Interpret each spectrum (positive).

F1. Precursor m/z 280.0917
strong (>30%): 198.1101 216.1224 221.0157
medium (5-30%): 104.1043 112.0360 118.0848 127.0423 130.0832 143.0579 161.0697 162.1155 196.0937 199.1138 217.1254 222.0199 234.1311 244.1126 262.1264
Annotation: Composition C8H20NNaO6P+; not identified further. A better scan would help confirm this. Eluted at 0.3 min.

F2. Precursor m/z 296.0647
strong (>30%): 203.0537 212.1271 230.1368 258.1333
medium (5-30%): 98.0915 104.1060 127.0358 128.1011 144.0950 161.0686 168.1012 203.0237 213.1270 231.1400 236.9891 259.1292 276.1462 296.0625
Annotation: Tentative composition C8H20KNO6P+. A better scan would help confirm this. Some main peaks are unassigned, so the spectrum may be mixed. Eluted at 0.3 min.

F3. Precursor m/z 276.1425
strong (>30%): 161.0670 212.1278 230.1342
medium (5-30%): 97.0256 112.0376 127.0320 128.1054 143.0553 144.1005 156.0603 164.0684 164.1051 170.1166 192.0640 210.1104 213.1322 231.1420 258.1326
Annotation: Tentative composition C12H22NO6+. A better scan would help confirm this. (p = 0.78). Eluted at 0.4 min.
Annotated peaks: 112.0376 C5H6NO2+; 128.1054 C7H14NO+; 144.1005 C7H14NO2+; 164.1051 C10H14NO+; 170.1166 C9H16NO2+; 192.0640 C10H10NO3+ (loss of C2H12O3); 210.1104 C11H16NO3+ (loss of CH6O3); 212.1278 C11H18NO3+ (loss of CH2O2 + H2O); 258.1326 C12H20NO5+ (loss of H2O)

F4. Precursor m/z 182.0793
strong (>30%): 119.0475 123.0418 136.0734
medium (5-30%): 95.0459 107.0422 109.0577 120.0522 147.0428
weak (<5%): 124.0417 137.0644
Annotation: Tentative composition C9H12NO3+. A better scan would help confirm this. Eluted at 0.4 min.

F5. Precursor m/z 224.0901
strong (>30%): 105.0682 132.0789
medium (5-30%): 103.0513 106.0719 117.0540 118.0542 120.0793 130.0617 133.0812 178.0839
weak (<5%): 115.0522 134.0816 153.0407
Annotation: Ion C11H14NO4+, likely [M+H]+ of C11H13NO4; structure open. A better scan would help confirm this. (p = 0.76). Eluted at 0.6 min.
Annotated peaks: 105.0682 C8H9+; 117.0540 C5H9O3+; 120.0793 C8H10N+; 132.0789 C9H10N+ (loss of C2H4O4); 178.0839 C10H12NO2+ (loss of CH2O2)

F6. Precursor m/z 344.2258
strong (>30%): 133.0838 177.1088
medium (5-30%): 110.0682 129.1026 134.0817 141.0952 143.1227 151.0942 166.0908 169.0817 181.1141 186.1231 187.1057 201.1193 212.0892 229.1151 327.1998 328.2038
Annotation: Tentative composition C14H34NO8+. Some main peaks are unassigned, so the spectrum may be mixed. Eluted at 2.5 min.

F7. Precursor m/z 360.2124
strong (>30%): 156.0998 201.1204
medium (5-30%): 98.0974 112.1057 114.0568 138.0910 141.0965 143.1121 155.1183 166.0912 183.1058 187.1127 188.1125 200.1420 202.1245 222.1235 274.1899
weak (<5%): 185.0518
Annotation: Composition C16H30N3O6+; not identified further. A better scan would help confirm this. Eluted at 3.0 min.

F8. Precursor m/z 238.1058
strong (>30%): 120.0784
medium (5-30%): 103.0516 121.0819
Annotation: Composition C12H16NO4+; not identified further. A better scan would help confirm this. Eluted at 3.1 min.

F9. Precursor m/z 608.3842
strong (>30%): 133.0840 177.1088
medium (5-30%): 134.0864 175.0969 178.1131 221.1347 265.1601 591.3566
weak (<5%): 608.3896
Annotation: Composition C26H58NO14+; not identified further. A better scan would help confirm this. Some main peaks are unassigned, so the spectrum may be mixed. Eluted at 3.3 min.

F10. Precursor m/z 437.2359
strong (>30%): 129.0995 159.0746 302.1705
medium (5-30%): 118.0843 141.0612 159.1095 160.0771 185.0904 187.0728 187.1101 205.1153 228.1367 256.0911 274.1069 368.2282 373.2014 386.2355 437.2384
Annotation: Fragments with one fitting formula: 159.0746 C6H11N2O3+. No formula scored well. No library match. Eluted at 3.3 min.

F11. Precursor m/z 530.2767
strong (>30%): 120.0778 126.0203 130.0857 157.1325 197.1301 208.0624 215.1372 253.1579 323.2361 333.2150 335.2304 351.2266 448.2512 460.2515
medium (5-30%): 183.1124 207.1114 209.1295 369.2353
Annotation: Composition C26H44NO8S+; not identified further. Eluted at 3.6 min.

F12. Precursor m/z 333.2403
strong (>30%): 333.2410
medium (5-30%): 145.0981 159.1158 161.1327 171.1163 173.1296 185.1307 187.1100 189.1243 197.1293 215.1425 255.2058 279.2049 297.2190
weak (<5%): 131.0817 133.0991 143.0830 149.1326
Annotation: Composition C21H33O3+; not identified further. A better scan would help confirm this. Eluted at 3.9 min.

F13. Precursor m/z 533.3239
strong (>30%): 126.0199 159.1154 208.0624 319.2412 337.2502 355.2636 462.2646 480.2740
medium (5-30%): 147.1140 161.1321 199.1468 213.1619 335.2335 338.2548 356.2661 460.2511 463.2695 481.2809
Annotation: [M+NH4]+ of C26H45NO7S; best candidate, uncertain: taurohyocholic acid, CC(CCC(=O)NCCS(=O)(=O)O)C1CCC2C3C(O)C(O)C4CC(O)CCC4(C)C3CCC12C. (p = 0.67). Eluted at 3.9 min.
Chance of each structure for C26H45NO7S [M+NH4]+: taurohyocholic acid, CC(CCC(=O)NCCS(=O)(=O)O)C1CCC2C3C(O)C(O)C4CC(O)CCC4(C)C3CCC12C 0.67; CC(CCC(=O)NCCS(=O)(=O)O)C1CCC2C3(O)CCC4CC(O)CCC4(C)C3CC(O)C12C 0.05; not listed 0.28
Annotated peaks: 159.1154 C12H15+; 161.1321 C12H17+; 199.1468 C15H19+; 208.0624 C7H14NO4S+; 213.1619 C16H21+; 355.2636 C21H39O2S+; 462.2646 C26H40NO4S+ (loss of H9NO3); 480.2740 C26H42NO5S+ (loss of 2 H2O + NH3); 481.2809 C26H43NO5S+•

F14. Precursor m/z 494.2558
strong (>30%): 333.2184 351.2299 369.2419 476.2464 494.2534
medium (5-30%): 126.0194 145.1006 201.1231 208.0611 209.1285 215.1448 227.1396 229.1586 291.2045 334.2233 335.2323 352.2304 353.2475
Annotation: Composition C26H40NO6S+; not identified further. A better scan would help confirm this. (p = 0.93). Eluted at 4.0 min.
Annotated peaks: 145.1006 C11H13+; 208.0611 C7H14NO4S+; 215.1448 C12H23OS+; 333.2184 C24H29O+; 351.2299 C24H31O2+; 353.2475 C21H37O2S+; 494.2534 C26H40NO6S+ precursor

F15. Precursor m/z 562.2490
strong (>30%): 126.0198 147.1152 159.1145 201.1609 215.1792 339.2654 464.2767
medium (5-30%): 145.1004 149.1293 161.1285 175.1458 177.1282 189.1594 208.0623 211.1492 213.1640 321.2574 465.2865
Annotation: Composition C26H44NO8S2+; not identified further. Eluted at 4.1 min.

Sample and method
Source given for the study: animalia
Acquired on: maXis
Preparation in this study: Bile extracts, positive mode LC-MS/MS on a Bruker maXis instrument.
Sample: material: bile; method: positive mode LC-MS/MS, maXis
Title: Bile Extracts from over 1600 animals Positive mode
